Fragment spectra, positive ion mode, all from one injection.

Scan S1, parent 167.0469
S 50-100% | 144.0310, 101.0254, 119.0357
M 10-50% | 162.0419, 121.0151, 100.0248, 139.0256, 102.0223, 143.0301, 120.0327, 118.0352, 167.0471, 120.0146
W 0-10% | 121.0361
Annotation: No formula scored well. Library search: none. The spectrum may be mixed. Retention time: 1312 s. CE 35.

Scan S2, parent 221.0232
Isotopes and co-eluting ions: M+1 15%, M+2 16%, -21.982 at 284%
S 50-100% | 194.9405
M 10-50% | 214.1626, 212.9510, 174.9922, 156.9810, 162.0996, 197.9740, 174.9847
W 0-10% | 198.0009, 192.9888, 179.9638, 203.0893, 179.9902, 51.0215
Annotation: Likely inorganic or metal-containing ion. Retention time: 1312 s. CE 35.

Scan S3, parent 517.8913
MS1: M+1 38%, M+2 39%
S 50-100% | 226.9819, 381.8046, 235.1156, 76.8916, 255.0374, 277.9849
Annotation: Likely inorganic or metal-containing ion. Retention time: 1313 s. CE 35.

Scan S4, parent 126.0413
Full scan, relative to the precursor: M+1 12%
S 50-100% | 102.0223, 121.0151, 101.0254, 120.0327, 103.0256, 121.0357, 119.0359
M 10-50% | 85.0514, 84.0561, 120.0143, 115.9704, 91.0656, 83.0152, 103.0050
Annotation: No formula scored well. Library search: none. Retention time: 1313 s. CE 35.

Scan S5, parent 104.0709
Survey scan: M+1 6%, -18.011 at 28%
S 50-100% | 58.0659 [C3H8N+ (loss of CH2O2)], 104.0709 [C4H10NO2+ (precursor)], 86.0606 [C4H8NO+ (loss of H2O)]
M 10-50% | 62.9298, 60.0815 [C3H10N+ (loss of CO2)], 71.9495, 62.0607 [C2H8NO+ (loss of C2H2O)], 57.0343 [C3H5O+ (loss of CH5NO)]
W 0-10% | 55.0779, 68.0254
Annotation: [M+H]+ of C4H9NO2; best candidate, uncertain: 3-aminoisobutanoic acid, CC(CN)C(=O)O. Retention time: 1319 s. CE 35.
Structure candidates for C4H9NO2 [M+H]+, most likely first: 69% 3-aminoisobutanoic acid, CC(CN)C(=O)O | 31% not listed

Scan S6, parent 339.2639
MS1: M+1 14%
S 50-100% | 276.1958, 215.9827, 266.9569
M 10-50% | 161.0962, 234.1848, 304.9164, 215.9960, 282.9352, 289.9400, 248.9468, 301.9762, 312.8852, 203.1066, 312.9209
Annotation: No formula scored well. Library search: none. Retention time: 1320 s. CE 35.

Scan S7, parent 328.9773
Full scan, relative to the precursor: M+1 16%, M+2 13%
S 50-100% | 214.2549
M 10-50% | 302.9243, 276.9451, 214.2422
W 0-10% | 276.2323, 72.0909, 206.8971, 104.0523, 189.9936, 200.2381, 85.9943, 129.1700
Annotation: Likely inorganic or metal-containing ion. This scan alone may not settle the call. Retention time: 1320 s. CE 35.

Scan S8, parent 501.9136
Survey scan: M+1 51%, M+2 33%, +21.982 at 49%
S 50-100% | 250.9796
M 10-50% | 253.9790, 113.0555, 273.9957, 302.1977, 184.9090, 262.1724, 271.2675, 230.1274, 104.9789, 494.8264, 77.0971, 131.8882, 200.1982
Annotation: Likely inorganic or metal-containing ion. This scan alone may not settle the call. Retention time: 1321 s. CE 35.

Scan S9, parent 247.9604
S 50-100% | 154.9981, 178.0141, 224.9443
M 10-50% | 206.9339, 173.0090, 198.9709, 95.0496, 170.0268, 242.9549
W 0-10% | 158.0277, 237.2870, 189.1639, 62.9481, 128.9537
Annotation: Likely inorganic or metal-containing ion. This scan alone may not settle the call. The spectrum may be mixed. Retention time: 1323 s. CE 35.

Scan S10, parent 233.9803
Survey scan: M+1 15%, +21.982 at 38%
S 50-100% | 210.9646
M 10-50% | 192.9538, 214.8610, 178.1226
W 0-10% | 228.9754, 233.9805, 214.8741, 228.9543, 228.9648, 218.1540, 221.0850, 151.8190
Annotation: Likely inorganic or metal-containing ion. Retention time: 1323 s. CE 35.

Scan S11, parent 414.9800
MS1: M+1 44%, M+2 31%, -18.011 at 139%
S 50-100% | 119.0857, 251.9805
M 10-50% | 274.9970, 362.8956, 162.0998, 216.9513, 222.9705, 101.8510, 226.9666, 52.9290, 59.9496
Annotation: Likely inorganic or metal-containing ion. Retention time: 1324 s. CE 35.

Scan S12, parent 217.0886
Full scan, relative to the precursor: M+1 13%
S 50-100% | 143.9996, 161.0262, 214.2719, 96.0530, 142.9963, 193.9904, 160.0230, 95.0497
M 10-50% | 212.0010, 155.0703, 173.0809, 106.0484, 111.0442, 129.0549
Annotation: Mass differences fit C4H8 to 161.0262. Fragments with one fitting formula: 155.0703 C8H11O3+, 129.0549 C6H9O3+, 111.0442 C6H7O2+, 95.0497 C6H7O+. No formula scored well. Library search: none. Retention time: 1326 s. CE 35.

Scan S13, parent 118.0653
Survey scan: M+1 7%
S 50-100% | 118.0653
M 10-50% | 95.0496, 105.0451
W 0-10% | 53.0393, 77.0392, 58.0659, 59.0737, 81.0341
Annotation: Tentative composition C8H8N+. Retention time: 1327 s. CE 35.

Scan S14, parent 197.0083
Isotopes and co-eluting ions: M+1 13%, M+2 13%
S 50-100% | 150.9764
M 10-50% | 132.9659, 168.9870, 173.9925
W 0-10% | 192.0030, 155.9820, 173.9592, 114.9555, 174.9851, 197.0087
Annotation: Likely inorganic or metal-containing ion. Retention time: 1327 s. CE 35.

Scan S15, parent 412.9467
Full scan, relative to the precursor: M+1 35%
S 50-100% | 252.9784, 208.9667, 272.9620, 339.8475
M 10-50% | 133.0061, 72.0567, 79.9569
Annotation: Likely inorganic or metal-containing ion. Retention time: 1328 s. CE 35.

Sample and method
Acquired on: Q Exactive
Run details: dose: 90 nM; material: marine particulate matter on filter; latitude and longitude as deposited: 48.15 N, 123.01 W; treatment: 13C7,15N-labelled homarine; setting: Puget Sound seawater, 8 m depth, summer; method: HILIC positive mode DDA; time: 0 hours
Dataset: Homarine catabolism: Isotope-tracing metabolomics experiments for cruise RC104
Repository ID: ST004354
